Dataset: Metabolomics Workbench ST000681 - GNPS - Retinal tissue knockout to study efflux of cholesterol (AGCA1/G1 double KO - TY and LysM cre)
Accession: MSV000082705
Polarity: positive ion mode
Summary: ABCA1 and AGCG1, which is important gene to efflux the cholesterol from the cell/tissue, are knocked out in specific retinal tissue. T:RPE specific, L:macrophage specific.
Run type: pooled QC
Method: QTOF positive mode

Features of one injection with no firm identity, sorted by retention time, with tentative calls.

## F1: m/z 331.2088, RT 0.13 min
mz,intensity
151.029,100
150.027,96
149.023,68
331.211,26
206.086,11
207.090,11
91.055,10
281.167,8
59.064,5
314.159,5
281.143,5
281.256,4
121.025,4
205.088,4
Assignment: The ion is C15H32NaO6+. This ion alone may not settle the call. Some main peaks are unassigned, so the spectrum may be mixed.

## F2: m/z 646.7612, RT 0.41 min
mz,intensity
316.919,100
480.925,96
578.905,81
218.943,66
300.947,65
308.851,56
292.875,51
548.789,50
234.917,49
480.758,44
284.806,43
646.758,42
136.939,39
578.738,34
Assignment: Likely inorganic or metal-containing ion. Confidence 0.65.

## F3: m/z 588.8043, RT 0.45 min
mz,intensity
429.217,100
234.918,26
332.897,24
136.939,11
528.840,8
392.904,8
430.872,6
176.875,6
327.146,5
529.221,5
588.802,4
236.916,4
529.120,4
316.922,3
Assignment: Likely inorganic or metal-containing ion. Confidence 0.65.

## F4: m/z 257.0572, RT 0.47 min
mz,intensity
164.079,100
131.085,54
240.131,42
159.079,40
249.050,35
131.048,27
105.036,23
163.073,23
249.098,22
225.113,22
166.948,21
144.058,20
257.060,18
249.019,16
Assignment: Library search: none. Formula: undetermined. Small ions: 131.085 C10H11+.

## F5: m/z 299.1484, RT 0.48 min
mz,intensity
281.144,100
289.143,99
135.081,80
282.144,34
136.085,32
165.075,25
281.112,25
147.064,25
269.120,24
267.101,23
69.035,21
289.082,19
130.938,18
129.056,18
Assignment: Best ion formula, uncertain: C15H23O6+. This ion alone may not settle the call. Some main peaks are unassigned, so the spectrum may be mixed.

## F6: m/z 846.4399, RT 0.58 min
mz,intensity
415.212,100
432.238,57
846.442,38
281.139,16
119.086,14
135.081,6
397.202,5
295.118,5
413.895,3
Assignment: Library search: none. Formula: undetermined. Small ions: 135.081 C9H11O+, 119.086 C9H11+.

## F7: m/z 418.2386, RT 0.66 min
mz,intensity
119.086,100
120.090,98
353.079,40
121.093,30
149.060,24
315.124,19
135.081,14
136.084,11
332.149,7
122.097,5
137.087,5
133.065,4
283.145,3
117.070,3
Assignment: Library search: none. Formula: undetermined. Small ions: 135.081 C9H11O+, 119.086 C9H11+.

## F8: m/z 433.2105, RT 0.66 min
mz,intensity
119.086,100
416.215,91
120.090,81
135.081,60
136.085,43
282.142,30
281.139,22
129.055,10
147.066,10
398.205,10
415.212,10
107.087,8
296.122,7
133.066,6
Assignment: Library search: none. Formula: undetermined. Small ions: 135.081 C9H11O+, 129.055 C6H9O3+, 119.086 C9H11+.

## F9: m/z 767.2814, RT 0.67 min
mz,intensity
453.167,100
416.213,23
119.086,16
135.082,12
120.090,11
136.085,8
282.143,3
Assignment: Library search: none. Formula: undetermined. Small ions: 135.082 C9H11O+, 119.086 C9H11+.

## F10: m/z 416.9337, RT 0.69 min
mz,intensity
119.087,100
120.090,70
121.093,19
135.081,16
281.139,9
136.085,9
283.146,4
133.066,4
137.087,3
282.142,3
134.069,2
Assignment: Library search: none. Formula: undetermined. Small ions: 135.081 C9H11O+, 119.087 C9H11+.

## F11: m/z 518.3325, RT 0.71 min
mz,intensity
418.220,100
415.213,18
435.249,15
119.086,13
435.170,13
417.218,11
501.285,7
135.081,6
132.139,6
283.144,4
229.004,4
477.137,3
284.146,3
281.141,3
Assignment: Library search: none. Formula: undetermined. Small ions: 135.081 C9H11O+, 132.139 C7H18NO+, 119.086 C9H11+.

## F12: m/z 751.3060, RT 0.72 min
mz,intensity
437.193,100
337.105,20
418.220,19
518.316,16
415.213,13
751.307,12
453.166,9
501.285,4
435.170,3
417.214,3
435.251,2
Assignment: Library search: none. Formula candidates: C40H51N2O8S2+ (score 0.25, explains 100%).

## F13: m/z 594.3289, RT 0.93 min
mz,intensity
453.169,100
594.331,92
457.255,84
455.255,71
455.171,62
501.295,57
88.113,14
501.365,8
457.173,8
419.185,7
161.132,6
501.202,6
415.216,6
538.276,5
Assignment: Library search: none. Formula: undetermined. Small ions: 161.132 C12H17+, 88.113 C5H14N+.

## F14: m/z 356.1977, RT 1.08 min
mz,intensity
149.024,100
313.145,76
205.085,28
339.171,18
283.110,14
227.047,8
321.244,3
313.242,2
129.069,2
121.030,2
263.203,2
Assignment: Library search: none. Formula candidates: C18H31NO4P+ (score 0.08, explains 76%). Losses from the precursor: NH3 to 339.171.

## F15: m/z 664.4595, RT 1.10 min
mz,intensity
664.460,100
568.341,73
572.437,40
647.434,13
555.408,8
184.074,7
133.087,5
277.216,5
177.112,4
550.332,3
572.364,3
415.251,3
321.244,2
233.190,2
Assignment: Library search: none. Formula: undetermined. Losses from the precursor: NH3 to 647.434. Small ions: 133.087 C6H13O3+.

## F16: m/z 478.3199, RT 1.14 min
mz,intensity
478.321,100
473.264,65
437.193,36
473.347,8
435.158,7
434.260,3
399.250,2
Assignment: Best ion formula, uncertain: C33H40N3+. Some main peaks are unassigned, so the spectrum may be mixed.

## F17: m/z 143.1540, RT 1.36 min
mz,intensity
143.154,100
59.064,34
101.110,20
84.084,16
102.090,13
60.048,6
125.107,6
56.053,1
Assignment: Best ion formula, uncertain: C8H19N2+. This ion alone may not settle the call.

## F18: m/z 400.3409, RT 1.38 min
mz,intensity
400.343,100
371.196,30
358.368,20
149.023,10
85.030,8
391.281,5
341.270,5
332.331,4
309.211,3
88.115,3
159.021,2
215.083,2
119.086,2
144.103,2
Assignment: The ion is C23H46NO4+.

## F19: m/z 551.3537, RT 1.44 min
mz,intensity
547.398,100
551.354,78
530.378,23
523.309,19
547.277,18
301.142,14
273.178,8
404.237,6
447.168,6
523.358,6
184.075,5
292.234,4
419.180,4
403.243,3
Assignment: Best ion formula, uncertain: C29H52NaO8+. This ion alone may not settle the call. Some main peaks are unassigned, so the spectrum may be mixed.

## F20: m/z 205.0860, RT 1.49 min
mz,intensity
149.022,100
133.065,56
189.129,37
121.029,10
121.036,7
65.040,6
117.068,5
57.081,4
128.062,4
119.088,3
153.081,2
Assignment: Best ion formula, uncertain: C12H13O3+. This scan alone may not settle the call.

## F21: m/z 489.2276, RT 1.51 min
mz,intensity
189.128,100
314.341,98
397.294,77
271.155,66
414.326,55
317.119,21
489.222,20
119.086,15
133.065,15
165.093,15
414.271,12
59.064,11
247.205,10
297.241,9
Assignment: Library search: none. Formula: undetermined. Small ions: 119.086 C9H11+.

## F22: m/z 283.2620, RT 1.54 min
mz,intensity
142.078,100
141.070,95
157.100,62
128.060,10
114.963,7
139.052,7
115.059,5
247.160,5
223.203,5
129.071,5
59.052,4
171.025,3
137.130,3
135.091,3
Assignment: Best ion formula, uncertain: C18H35O2+. This scan alone may not settle the call.

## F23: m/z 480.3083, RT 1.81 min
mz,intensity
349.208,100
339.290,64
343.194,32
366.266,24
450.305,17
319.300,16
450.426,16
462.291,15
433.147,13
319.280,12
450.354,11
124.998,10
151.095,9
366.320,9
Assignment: Best ion formula, uncertain: C23H47NO7P+.

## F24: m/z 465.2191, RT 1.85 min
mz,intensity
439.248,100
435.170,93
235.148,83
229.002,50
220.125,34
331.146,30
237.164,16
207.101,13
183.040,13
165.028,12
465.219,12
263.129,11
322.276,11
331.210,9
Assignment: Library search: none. Formula: undetermined.

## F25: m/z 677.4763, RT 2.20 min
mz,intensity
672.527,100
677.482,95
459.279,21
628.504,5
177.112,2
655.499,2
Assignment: Best ion formula, uncertain: C34H70NaO11+. This ion alone may not settle the call.

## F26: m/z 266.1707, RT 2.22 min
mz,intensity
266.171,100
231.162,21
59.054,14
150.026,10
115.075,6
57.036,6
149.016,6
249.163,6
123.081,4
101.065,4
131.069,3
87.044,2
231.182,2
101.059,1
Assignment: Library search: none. Formula: undetermined. Small ions: 87.044 C4H7O2+.

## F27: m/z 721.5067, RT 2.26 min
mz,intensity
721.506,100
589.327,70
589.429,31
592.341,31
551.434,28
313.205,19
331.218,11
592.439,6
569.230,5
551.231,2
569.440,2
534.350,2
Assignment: Best ion formula, uncertain: C36H74NaO12+. This ion alone may not settle the call.

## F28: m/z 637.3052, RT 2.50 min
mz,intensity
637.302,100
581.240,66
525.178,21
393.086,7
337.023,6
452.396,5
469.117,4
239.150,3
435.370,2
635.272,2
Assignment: Best ion formula, uncertain: C33H51O8P2+. This ion alone may not settle the call.

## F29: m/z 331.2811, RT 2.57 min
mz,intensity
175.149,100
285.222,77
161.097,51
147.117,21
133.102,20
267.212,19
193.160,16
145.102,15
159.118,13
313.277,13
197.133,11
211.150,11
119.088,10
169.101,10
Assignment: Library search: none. Formula: undetermined.
